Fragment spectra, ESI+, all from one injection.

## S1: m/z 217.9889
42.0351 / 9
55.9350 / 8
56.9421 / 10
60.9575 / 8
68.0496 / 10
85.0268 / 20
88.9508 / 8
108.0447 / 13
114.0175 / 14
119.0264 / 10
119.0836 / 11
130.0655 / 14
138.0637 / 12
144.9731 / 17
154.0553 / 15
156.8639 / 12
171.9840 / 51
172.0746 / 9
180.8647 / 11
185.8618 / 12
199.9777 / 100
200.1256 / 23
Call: Mass differences fit H2O to 199.9777, CH2O2 to 171.9840.

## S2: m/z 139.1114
41.0396 / 33 C3H5+ (loss of C6H10O)
43.0180 / 47 C2H3O+ (loss of C7H12)
43.0544 / 47 C3H7+ (loss of C6H8O)
52.9496 / 15
55.0553 / 61 C4H7+ (loss of C5H8O)
67.0541 / 32 C5H7+ (loss of C4H8O)
69.0338 / 38 C4H5O+ (loss of C5H10)
69.0686 / 15 C5H9+ (loss of C4H6O)
71.0362 / 21
75.0221 / 24
77.0385 / 100 C6H5+ (loss of C3H10O)
81.0698 / 20 C6H9+ (loss of C3H6O)
81.9342 / 20
83.0486 / 54 C5H7O+ (loss of C4H8)
96.0757 / 14
97.0659 / 36 C6H9O+ (loss of C3H6)
103.0534 / 60
104.0618 / 25
106.0768 / 18
109.0816 / 19
111.0806 / 20 C7H11O+ (loss of C2H4)
139.1097 / 17
Call: C9H15O+; most likely C9H14O as [M+H]+. No structure assigned. Estimated probability 0.84.
Chance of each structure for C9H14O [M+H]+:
- 0.45 Isophorone, CC1=CC(=O)CC(C)(C)C1
- 0.07 Phorone, CC(C)=CC(=O)C=C(C)C
- 0.05 3,4,5-trimethylcyclohex-2-en-1-one, CC1=CC(=O)CC(C)C1C
- 0.43 something else

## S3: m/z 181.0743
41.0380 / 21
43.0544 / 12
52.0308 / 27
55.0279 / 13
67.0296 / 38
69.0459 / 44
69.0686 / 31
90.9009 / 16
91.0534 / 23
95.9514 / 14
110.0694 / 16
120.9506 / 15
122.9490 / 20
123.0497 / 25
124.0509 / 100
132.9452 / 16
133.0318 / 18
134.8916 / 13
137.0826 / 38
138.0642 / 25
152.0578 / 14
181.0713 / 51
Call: Mass differences fit C5H7NO3 to 52.0308. By mass alone: 69.0686 C5H9+, 69.0459 C3H5N2+, 67.0296 C3H3N2+, 55.0279 C2H3N2+, 43.0544 C3H7+, 41.0380 C3H5+.

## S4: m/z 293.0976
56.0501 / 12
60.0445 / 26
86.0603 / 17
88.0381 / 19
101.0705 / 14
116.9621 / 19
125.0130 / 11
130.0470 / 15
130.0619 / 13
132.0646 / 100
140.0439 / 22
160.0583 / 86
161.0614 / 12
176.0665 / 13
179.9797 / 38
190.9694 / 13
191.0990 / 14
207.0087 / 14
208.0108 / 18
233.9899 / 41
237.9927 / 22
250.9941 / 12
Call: Tentatively EDTA, O=C(O)CN(CCN(CC(=O)O)CC(=O)O)CC(=O)O (C10H16N2O8, [M+H]+).

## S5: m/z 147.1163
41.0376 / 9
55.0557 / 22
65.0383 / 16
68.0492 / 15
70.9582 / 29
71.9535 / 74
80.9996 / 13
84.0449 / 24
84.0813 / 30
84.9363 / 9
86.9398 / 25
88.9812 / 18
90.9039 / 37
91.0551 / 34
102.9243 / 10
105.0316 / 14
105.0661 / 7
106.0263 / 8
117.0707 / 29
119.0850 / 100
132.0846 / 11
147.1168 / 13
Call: Mass differences fit C2H4 to 119.0850. By mass alone: 119.0850 C9H11+, 117.0707 C9H9+, 91.0551 C7H7+, 65.0383 C5H5+, 41.0376 C3H5+. Possible markers: 91.0551 (benzyl or tropylium).

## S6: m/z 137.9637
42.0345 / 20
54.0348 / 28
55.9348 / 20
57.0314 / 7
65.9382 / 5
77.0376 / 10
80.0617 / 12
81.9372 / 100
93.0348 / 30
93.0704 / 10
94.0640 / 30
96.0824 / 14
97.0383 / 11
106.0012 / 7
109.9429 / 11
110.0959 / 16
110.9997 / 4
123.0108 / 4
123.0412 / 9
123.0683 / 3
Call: No confident match or formula.

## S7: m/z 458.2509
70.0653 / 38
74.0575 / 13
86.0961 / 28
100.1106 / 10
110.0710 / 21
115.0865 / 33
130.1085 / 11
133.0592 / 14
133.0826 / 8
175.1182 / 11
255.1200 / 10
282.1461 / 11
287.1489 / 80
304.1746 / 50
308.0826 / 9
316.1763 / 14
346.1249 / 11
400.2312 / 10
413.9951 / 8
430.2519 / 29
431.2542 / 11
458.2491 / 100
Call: By mass alone: 115.0865 C5H11N2O+, 100.1106 C6H14N+, 86.0961 C5H12N+, 70.0653 C4H8N+. Possible markers: 86.0961 (leucine or isoleucine immonium), 70.0653 (proline immonium).

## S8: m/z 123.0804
41.0395 / 35 C3H5+ (loss of C5H6O)
43.0183 / 26 C2H3O+ (loss of C6H8)
44.9917 / 7
46.9874 / 13
53.0384 / 3
55.0546 / 25 C4H7+ (loss of C4H4O)
55.9344 / 14
60.9852 / 7
62.9803 / 6
64.9695 / 4
65.0383 / 10 C5H5+ (loss of C3H6O)
67.0541 / 40 C5H7+ (loss of C3H4O)
68.9408 / 4
72.9356 / 9
77.0392 / 17 C6H5+ (loss of C2H6O)
79.0534 / 13 C6H7+ (loss of C2H4O)
81.9374 / 100
95.0853 / 12 C7H11+ (loss of CO)
96.0447 / 2
105.0692 / 12 C8H9+ (loss of H2O)
123.0800 / 28 C8H11O+ precursor
Call: C8H11O+; most likely C8H10O as [M+H]+. No structure assigned. Estimated probability 0.77.

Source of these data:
Sample origin: Homo sapiens
Acquired on: 6545 Q-TOF LC/MS
Dataset: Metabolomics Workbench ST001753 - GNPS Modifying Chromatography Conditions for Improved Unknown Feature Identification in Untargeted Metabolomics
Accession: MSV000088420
